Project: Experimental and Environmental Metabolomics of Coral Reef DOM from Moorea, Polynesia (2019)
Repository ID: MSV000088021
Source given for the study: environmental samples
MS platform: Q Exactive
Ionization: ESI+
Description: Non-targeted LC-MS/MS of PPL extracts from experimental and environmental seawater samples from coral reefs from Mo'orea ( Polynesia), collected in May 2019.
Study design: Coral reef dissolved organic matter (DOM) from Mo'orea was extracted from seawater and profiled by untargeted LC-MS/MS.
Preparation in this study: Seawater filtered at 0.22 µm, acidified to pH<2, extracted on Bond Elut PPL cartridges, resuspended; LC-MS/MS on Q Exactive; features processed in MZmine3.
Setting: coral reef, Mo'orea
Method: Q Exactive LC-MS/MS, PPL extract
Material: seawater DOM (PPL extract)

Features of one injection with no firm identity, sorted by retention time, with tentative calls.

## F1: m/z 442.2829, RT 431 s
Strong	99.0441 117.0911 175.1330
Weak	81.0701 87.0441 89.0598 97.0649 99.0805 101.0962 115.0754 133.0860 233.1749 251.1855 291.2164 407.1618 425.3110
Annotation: Small ions: 133.0860 C6H13O3+, 117.0911 C6H13O2+, 115.0754 C6H11O2+, 99.0441 C5H7O2+, 89.0598 C4H9O2+. Formula candidates: C20H44NO7S+ (score 0.08, explains 87%).

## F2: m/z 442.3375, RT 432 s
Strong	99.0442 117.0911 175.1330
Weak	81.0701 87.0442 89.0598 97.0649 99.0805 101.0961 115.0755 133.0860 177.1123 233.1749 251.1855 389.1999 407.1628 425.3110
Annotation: Losses from the precursor: NH3 to 425.3110. Fragments: 175.1330 C9H19O3+, 117.0911 C6H13O2+, 99.0442 C5H7O2+, 89.0598 C4H9O2+. [M+NH4]+ of C21H44O8; a weak lead is PPG (7), CC(O)COC(C)COC(C)COC(C)COC(C)COC(C)COC(C)CO or something close to it.

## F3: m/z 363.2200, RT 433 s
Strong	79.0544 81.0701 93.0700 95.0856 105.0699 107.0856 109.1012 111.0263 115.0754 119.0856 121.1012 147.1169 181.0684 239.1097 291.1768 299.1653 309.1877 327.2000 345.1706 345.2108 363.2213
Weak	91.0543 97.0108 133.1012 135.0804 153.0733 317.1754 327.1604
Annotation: Losses from the precursor: 2 H2O to 327.2000, 3 H2O to 309.1877. Best ion formula, uncertain: C18H35O5S+. This spectrum alone may not be enough to confirm it.

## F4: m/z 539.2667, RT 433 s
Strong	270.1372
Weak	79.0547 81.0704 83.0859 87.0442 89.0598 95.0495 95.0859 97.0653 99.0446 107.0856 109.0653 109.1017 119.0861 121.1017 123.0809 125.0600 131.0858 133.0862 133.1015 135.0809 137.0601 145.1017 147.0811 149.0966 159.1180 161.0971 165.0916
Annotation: The ion at 270.1372 would be the monomer if this is a proton-bound dimer. Small ions: 133.0862 C6H13O3+, 119.0861 C9H11+, 107.0856 C8H11+, 89.0598 C4H9O2+, 87.0442 C4H7O2+. Commonly read as 89.0598 (polyethylene glycol unit), though other structures fit.

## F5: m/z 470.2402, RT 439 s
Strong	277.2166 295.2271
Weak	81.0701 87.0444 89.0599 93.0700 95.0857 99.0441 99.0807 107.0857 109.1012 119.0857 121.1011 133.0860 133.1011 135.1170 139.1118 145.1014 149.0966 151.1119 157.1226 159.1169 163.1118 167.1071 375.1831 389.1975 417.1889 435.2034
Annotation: Losses from the precursor: H2O + NH3 to 435.2034. Best ion formula, uncertain: C23H36NO9+. A better scan would help confirm this.

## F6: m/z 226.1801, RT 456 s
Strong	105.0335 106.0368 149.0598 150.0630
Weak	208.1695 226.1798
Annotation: Ion formula C13H24NO2+; adduct and structure open. A better scan would help confirm this. Much of the strong signal is not assigned to this ion.

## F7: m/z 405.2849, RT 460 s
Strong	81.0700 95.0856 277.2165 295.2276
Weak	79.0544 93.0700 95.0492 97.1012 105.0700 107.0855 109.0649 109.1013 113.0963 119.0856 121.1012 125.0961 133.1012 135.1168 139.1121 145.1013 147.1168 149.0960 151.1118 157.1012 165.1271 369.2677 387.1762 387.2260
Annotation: Main product ions: 295.2276 C18H31O3+, 277.2165 C18H29O2+, 125.0961 C8H13O+, 121.1012 C9H13+, 95.0856 C7H11+, 81.0700 C6H9+. C21H41O7+; most likely C21H40O7 as [M+H]+. No structure assigned.

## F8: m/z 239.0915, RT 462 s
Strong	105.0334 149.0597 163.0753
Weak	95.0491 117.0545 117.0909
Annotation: C12H15O5+; most likely C12H14O5 as [M+H]+. No structure assigned. Likely class: Benzene and substituted derivatives. A better scan would help confirm this.

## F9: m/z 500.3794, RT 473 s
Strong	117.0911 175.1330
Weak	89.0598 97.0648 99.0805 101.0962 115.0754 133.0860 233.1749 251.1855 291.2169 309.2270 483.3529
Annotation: Fragment formulas: 233.1749 C12H25O4+, 175.1330 C9H19O3+, 117.0911 C6H13O2+. Likely PPG (8), CC(O)COC(C)COC(C)COC(C)COC(C)COC(C)COC(C)COC(C)CO (C24H50O9, [M+NH4]+). Likely class: Organooxygen compounds.
Possible structures for C24H50O9 [M+NH4]+ (probability): PPG (8), CC(O)COC(C)COC(C)COC(C)COC(C)COC(C)COC(C)COC(C)CO, p=0.77; OCCCOCCCOCCCOCCCOCCCOCCCOCCCOCCCO, p=0.05; CC(O)COC(C)COC(C)COC(C)COCC(C)OCC(C)OCC(C)OCC(C)O, p=0.04; other, p=0.14

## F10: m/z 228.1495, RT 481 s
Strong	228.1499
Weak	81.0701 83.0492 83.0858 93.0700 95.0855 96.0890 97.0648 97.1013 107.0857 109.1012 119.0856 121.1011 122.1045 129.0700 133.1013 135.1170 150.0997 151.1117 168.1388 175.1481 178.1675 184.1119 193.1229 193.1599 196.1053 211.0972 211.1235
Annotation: Losses from the precursor: NH3 to 211.1235. Assigned ions: 184.1119 C13H14N+, 109.1012 C8H13+, 95.0855 C7H11+. Best ion formula, uncertain: C14H18N3+.

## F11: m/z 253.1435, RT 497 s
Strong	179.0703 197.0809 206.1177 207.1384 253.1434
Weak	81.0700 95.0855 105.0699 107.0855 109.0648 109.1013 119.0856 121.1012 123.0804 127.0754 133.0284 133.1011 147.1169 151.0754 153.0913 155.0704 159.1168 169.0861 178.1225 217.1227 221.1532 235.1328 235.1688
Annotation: Losses from the precursor: H2O to 235.1328, CH2O2 to 207.1384, C4H8 to 197.0809. Fragments: 207.1384 C13H19O2+, 197.0809 C10H13O4+. C14H21O4+; most likely C14H20O4 as [M+H]+. No structure assigned.

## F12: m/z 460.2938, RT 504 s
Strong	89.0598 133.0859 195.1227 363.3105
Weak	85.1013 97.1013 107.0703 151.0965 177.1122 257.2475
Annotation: Assigned ions: 363.3105 C20H43O5+, 195.1227 C8H19O5+, 177.1122 C8H17O4+, 133.0859 C6H13O3+, 89.0598 C4H9O2+, 85.1013 C6H13+. [M+NH4]+ of C20H42O8S; probably CCCCCCCCCCCCOCCOCCOCCOCCOS(=O)(=O)O or a near isomer. Likely class: Organic sulfuric acids and derivatives.
Possible structures for C20H42O8S [M+NH4]+ (probability): CCCCCCCCCCCCOCCOCCOCCOCCOS(=O)(=O)O, p=0.75; other, p=0.25

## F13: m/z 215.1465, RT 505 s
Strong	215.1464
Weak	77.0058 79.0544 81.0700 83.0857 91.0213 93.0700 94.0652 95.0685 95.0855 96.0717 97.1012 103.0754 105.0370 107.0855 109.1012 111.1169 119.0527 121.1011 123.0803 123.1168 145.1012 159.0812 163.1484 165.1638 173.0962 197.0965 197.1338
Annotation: Main product ions: 109.1012 C8H13+, 95.0855 C7H11+, 81.0700 C6H9+. Best ion formula, uncertain: C12H23OS+.

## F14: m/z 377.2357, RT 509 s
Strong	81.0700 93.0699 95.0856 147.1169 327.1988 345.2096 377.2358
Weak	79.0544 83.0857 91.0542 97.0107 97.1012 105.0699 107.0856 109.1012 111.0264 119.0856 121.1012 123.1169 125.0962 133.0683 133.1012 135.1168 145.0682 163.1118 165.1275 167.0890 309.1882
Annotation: Losses from the precursor: CH4O to 345.2096. Small ions: 147.1169 C11H15+, 119.0856 C9H11+, 95.0856 C7H11+, 93.0699 C7H9+, 81.0700 C6H9+. Formula candidates: C19H37O5S+ (score 0.67, explains 100%). The first would be C19H36O5S as [M+H]+.

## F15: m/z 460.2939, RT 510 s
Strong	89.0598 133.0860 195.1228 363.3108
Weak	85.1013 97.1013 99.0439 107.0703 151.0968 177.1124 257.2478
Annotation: Fragment formulas: 363.3108 C20H43O5+, 89.0598 C4H9O2+. [M+NH4]+ of C20H42O8S; probably CCCCCCCCCCCCOCCOCCOCCOCCOS(=O)(=O)O or a near isomer. Likely class: Organic sulfuric acids and derivatives.
Possible structures for C20H42O8S [M+NH4]+ (probability): CCCCCCCCCCCCOCCOCCOCCOCCOS(=O)(=O)O, p=0.75; other, p=0.25
